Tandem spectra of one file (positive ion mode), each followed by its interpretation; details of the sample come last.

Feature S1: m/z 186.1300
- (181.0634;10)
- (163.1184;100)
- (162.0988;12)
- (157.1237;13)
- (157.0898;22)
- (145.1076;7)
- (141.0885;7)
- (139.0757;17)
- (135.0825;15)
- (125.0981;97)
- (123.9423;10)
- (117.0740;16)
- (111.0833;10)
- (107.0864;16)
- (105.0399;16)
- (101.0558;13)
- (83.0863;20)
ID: Fragments with one fitting formula: 107.0864 C8H11+, 83.0863 C6H11+. Retention 3.9 min.

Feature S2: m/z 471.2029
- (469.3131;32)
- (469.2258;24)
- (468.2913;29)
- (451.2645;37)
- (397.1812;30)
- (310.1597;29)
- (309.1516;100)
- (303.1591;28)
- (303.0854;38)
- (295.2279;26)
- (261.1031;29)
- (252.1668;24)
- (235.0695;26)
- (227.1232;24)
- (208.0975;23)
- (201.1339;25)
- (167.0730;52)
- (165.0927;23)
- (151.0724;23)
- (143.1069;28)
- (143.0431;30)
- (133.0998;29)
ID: Best ion formula, uncertain: C26H31O8+. A better scan would help confirm this. Much of the strong signal is not assigned to this ion. Retention 4.0 min.

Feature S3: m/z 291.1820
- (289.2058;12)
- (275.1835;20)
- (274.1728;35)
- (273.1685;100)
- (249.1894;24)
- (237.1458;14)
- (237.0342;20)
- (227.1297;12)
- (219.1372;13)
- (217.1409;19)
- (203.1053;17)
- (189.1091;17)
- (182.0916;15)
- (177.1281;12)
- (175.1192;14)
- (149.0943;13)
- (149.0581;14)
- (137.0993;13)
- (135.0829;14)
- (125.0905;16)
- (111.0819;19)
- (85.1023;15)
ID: Best ion formula, uncertain: C14H27O6+. A better scan would help confirm this. Retention 4.0 min.

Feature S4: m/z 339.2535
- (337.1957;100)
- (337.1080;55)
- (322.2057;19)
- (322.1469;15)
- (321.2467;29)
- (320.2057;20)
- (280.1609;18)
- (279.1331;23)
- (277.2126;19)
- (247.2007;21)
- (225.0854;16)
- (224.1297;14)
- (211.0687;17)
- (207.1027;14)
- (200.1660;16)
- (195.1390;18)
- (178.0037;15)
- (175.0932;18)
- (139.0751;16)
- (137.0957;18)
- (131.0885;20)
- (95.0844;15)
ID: Best ion formula, uncertain: C20H35O4+. Much of the strong signal is not assigned to this ion. Retention 4.2 min.

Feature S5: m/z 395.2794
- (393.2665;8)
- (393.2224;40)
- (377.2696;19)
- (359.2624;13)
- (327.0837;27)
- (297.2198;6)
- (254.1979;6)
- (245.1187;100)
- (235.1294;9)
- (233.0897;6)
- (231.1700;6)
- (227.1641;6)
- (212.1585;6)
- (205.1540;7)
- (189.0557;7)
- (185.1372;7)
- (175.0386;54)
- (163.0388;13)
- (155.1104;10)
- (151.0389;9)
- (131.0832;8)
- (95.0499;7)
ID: Best ion formula, uncertain: C23H39O5+. Much of the strong signal is not assigned to this ion. Retention 4.3 min.

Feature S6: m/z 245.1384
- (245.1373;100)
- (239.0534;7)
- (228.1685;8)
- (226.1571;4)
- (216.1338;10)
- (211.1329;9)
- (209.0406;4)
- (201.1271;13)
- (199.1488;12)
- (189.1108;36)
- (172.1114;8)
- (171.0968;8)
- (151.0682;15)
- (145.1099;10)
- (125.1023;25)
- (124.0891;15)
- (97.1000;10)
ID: Best ion formula, uncertain: C12H21O5+. A better scan would help confirm this. Retention 4.3 min.

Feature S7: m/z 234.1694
- (217.1442;100) C11H21O4+ (loss of NH3)
- (215.1250;13)
- (171.1365;27) C10H19O2+ (loss of CH5NO2)
- (136.0736;27)
- (126.0950;5)
- (107.0963;13)
ID: Ion formula C11H24NO4+; adduct and structure open. A better scan would help confirm this. (p = 0.93). Retention 4.3 min.

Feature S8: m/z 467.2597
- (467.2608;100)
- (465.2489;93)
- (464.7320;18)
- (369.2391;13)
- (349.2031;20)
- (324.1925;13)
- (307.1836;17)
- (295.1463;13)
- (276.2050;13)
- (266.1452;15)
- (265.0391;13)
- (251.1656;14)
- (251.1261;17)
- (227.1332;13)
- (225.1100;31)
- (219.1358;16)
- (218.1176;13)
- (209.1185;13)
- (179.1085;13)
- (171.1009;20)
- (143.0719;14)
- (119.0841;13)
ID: Not annotated. Retention 4.4 min.

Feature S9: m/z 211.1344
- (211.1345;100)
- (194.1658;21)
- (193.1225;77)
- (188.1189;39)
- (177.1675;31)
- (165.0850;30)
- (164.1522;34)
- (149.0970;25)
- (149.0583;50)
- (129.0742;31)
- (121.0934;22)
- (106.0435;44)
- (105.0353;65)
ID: Best ion formula, uncertain: C12H19O3+. A better scan would help confirm this. Much of the strong signal is not assigned to this ion. Retention 4.5 min.

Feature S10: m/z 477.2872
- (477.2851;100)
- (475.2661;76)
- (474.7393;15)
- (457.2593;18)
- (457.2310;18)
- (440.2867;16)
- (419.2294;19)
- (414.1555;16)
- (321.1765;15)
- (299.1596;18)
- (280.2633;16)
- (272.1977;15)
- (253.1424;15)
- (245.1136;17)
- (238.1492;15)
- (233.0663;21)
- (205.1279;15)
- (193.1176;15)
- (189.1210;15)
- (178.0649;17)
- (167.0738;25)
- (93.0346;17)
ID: Fragments with one fitting formula: 93.0346 C6H5O+. Retention 4.5 min.

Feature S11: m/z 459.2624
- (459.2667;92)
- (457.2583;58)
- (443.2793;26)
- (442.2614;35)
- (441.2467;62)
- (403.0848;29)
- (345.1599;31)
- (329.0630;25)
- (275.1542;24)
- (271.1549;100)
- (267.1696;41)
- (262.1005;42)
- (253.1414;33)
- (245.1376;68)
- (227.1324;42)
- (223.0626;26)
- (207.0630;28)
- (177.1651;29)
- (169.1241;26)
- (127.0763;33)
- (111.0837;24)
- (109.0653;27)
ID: Fragments with one fitting formula: 127.0763 C7H11O2+, 109.0653 C7H9O+. Retention 4.7 min.

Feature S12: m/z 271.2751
- (271.2729;100) C16H35N2O+ precursor
- (254.2471;27) C16H32NO+ (loss of NH3)
- (254.2121;4)
- (252.2432;5)
- (241.2309;16)
- (240.2300;78) C15H30NO+ (loss of CH5N)
- (240.1928;4)
- (234.2324;3)
- (231.1427;5)
- (225.1104;3)
- (211.2092;6)
- (211.1713;5)
- (211.0940;4)
- (199.1148;6)
- (189.0461;4)
- (166.0838;5)
- (155.1444;21)
- (137.1317;9) C10H17+
- (125.0930;4)
- (105.0352;5)
- (103.0425;6)
- (95.0912;10)
ID: Tentatively putrescine-C12:0, CCCCCCCCCCCC(=O)NCCCCN or a related isomer (C16H34N2O, [M+H]+). (p = 0.58). Retention 4.7 min.

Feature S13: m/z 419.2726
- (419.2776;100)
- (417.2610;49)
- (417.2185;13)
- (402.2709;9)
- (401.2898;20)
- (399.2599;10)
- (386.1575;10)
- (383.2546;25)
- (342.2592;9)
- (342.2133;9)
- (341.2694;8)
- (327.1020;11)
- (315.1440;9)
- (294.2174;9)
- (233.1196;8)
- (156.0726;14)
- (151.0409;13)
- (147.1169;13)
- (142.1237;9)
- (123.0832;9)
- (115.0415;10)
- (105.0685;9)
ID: Fragments with one fitting formula: 147.1169 C11H15+, 142.1237 C8H16NO+. Retention 4.8 min.

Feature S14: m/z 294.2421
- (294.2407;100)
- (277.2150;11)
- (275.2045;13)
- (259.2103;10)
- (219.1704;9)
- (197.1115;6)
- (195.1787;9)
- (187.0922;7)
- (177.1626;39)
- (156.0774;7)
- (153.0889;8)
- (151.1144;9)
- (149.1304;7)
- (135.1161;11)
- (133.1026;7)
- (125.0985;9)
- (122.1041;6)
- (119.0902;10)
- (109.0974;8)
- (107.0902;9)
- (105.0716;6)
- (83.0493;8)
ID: Ion formula C18H32NO2+; adduct and structure open. Retention 4.9 min.

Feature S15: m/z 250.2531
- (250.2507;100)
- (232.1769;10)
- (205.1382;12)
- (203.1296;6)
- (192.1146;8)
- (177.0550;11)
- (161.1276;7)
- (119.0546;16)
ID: Best ion formula, uncertain: C17H32N+. A better scan would help confirm this. Retention 4.9 min.

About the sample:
Source: Homo sapiens
MS platform: maXis
Preparation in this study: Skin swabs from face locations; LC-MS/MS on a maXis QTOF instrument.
Sample metadata: material: facial skin swab; time: day 1, 0 hours after first use; treatment: Colgate facial cleanser
Data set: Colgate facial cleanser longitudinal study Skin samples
Tags: Facial cleanser, skin, temporal
